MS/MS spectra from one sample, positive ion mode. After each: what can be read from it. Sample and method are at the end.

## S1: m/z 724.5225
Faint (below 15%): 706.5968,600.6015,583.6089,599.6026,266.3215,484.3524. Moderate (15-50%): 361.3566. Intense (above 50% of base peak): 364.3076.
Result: The ion is C41H75NO7P+. Class: Glycerophospholipids. A better scan would help confirm this. It comes off at 56.3 min.

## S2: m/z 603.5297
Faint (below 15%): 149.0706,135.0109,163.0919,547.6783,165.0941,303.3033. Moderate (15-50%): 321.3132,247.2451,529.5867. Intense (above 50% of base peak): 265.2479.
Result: Best ion formula, uncertain: C39H71O4+. It comes off at 56.5 min.

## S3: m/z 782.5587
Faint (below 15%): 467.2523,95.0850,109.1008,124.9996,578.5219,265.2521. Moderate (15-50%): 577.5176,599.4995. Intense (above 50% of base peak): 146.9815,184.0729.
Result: The ion is C42H82NNaO8P+. Class: Glycerophospholipids. It comes off at 56.7 min.
Fragment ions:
95.0850 C7H11+
109.1008 C8H13+
146.9815 C2H5NaO4P+
467.2523 C23H41NaO6P+

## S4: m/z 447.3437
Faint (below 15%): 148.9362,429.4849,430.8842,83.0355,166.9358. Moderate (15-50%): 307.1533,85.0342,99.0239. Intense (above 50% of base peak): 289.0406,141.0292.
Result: Best ion formula, uncertain: C28H47O4+. A better scan would help confirm this. Much of the strong signal is not assigned to this ion. It comes off at 57.1 min.

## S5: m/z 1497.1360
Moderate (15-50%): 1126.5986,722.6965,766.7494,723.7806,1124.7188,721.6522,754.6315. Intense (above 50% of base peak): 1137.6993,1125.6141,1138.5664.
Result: Best ion formula, uncertain: C82H164NO17P2+. A better scan would help confirm this. Much of the strong signal is not assigned to this ion. It comes off at 57.6 min.

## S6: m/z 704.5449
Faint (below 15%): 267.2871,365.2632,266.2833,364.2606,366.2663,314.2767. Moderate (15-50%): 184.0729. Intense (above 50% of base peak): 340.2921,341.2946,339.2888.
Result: Best ion formula, uncertain: C39H77NO7P+. The selected precursor is its M+2 isotope peak. It comes off at 57.8 min.

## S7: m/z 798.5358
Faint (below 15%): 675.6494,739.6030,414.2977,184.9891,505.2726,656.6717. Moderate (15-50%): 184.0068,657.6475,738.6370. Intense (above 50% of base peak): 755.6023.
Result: The ion is C45H78NNaO7P+. A better scan would help confirm this. Much of the strong signal is not assigned to this ion. It comes off at 58.1 min.

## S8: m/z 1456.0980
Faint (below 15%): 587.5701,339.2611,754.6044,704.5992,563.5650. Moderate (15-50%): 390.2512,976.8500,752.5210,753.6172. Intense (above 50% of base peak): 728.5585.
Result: Best ion formula, uncertain: C82H157N2O14P2+. This ion alone may not settle the call. Much of the strong signal is not assigned to this ion. It comes off at 58.2 min.

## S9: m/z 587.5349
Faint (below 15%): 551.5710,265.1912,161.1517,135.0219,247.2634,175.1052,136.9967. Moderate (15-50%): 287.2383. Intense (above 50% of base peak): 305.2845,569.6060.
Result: Best ion formula, uncertain: C39H71O3+. A better scan would help confirm this. It comes off at 58.2 min.

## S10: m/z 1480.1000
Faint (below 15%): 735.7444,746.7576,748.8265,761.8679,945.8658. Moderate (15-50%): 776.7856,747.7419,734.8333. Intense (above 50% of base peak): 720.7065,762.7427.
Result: The ion is C84H157N2O14P2+. This ion alone may not settle the call. Much of the strong signal is not assigned to this ion. It comes off at 58.3 min.

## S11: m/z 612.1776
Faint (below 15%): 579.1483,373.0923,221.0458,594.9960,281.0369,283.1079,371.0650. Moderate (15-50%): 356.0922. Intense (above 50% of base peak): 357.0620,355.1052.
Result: Likely siloxane background ion. A better scan would help confirm this. It comes off at 58.8 min.

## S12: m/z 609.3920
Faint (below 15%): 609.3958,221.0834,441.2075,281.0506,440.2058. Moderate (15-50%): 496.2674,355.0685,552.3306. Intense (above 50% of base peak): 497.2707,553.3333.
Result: Likely siloxane background ion. It comes off at 59.1 min.

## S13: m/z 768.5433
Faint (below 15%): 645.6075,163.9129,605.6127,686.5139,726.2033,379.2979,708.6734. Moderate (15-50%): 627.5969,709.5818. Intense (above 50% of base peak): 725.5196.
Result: The ion is C41H80NNaO8P+. A better scan would help confirm this. Much of the strong signal is not assigned to this ion. It comes off at 59.1 min.

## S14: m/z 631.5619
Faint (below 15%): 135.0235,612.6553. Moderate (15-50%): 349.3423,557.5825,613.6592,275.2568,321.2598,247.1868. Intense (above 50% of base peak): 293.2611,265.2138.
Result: Best ion formula, uncertain: C41H75O4+. A better scan would help confirm this. It comes off at 59.4 min.

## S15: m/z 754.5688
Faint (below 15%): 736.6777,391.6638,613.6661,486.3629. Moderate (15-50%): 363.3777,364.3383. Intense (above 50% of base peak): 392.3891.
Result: The ion is C43H81NO7P+. Class: Glycerophospholipids. A better scan would help confirm this. It comes off at 59.6 min.
Fragment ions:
392.3891 C26H50NO+

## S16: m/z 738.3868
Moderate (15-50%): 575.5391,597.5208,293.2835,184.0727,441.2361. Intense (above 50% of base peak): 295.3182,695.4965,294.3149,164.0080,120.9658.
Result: No confident formula. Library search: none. It comes off at 59.7 min.

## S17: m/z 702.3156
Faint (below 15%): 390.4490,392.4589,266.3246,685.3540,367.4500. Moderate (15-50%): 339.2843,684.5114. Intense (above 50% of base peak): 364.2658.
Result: No confident formula. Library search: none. It comes off at 59.7 min.

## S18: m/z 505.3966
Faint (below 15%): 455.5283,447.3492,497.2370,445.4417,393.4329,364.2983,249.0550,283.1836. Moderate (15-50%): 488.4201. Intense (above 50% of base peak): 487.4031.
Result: Best ion formula, uncertain: C30H53N2O4+. A better scan would help confirm this. It comes off at 59.9 min.

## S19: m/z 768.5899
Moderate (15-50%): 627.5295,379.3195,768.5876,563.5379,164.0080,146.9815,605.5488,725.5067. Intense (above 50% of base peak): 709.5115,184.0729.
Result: A weak lead: PC 36:2, C44H84NO8P, [M+H-H2O]+. A better scan would help confirm this. It comes off at 60.2 min.
Fragment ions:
184.0729 C5H15NO4P+
379.3195 C24H43O3+
563.5379 C37H71O3+
605.5488 C39H73O4+
709.5115 C41H74O7P+ (loss of C3H9N)
768.5876 C44H83NO7P+ precursor

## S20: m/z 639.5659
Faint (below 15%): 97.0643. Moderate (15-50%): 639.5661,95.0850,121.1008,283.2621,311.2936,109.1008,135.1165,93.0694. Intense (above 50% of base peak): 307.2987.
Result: Best ion formula, uncertain: C43H75O3+. It comes off at 60.4 min.
Fragment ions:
93.0694 C7H9+
95.0850 C7H11+
97.0643 C6H9O+
109.1008 C8H13+
121.1008 C9H13+
135.1165 C10H15+
283.2621 C18H35O2+
307.2987 C21H39O+
311.2936 C20H39O2+
639.5661 C43H75O3+ precursor

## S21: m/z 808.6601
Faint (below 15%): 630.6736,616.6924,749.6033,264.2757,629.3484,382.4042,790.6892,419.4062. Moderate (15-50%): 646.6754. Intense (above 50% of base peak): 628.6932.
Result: The ion is C48H90NO8+. A better scan would help confirm this. It comes off at 60.5 min.

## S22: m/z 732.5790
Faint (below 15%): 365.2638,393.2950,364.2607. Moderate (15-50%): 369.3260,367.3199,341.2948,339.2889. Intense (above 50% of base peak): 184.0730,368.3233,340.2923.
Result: No confident formula. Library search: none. It comes off at 60.6 min.

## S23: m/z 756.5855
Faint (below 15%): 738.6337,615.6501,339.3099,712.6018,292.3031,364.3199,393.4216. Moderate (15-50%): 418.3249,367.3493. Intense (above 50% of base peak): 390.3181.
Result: Best ion formula, uncertain: C43H83NO7P+. A better scan would help confirm this. It comes off at 60.8 min.

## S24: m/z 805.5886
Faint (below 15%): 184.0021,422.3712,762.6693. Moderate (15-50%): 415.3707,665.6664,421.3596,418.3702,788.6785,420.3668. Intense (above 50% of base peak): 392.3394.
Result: Best ion formula, uncertain: C47H83NO7P+. The selected precursor is its M+1 isotope peak. It comes off at 60.9 min.

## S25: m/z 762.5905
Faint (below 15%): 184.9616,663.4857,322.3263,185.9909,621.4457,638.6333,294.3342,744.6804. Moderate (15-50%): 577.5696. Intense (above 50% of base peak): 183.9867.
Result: Best ion formula, uncertain: C42H83NO8P+. The selected precursor is its M+2 isotope peak. It comes off at 61.1 min.

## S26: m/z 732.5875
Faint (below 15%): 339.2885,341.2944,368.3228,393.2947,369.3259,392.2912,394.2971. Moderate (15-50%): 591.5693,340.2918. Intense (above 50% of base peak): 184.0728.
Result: Best ion formula, uncertain: C41H83NO7P+. Class: Glycerophospholipids. It comes off at 61.6 min.
Fragment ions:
184.0728 C5H15NO4P+
339.2885 C21H39O3+
591.5693 C39H75O3+

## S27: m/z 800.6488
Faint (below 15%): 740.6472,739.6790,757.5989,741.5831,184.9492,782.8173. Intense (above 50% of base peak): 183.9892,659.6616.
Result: Best ion formula, uncertain: C46H91NO7P+. A better scan would help confirm this. It comes off at 61.6 min.

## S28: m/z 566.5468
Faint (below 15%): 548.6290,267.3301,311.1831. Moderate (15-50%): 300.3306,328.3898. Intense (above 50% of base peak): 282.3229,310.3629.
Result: Best ion formula, uncertain: C36H72NO3+. Much of the strong signal is not assigned to this ion. It comes off at 61.9 min.

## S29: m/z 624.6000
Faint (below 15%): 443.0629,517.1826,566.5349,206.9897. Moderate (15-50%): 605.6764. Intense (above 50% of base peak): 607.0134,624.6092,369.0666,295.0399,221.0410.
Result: Likely siloxane background ion. A better scan would help confirm this. It comes off at 61.9 min.

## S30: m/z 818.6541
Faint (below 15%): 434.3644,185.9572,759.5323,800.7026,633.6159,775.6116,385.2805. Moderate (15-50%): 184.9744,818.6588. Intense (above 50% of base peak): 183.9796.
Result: C46H93NO8P+; most likely C46H92NO8P as [M+H]+. No structure assigned. Class: Glycerophospholipids. A better scan would help confirm this. It comes off at 62.1 min.
Fragment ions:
633.6159 C42H81O3+
818.6588 C46H93NO8P+ precursor

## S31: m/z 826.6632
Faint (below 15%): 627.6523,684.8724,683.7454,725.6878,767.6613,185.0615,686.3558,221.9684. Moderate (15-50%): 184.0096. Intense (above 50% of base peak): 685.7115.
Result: Best ion formula, uncertain: C48H93NO7P+. This ion alone may not settle the call. It comes off at 62.2 min.

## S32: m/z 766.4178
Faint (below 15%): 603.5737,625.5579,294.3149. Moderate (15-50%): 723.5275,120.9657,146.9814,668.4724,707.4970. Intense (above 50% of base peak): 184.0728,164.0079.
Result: No confident formula. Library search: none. It comes off at 62.2 min.

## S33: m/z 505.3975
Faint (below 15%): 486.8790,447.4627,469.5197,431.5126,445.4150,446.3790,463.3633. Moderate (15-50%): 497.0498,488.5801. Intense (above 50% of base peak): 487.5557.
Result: Best ion formula, uncertain: C30H53N2O4+. A better scan would help confirm this. It comes off at 62.3 min.

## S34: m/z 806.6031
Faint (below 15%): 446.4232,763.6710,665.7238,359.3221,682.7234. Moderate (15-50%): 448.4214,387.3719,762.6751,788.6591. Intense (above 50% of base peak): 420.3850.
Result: The ion is C47H85NO7P+. A better scan would help confirm this. It comes off at 62.3 min.

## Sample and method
Source: Homo sapiens
Acquired on: LTQ Orbitrap Velos
Method: lipidomics, positive mode
Material: Calu-3 2B4 cells
Time: 0 hours
Treatment: MERS-CoV delta35 mutant infection
Study: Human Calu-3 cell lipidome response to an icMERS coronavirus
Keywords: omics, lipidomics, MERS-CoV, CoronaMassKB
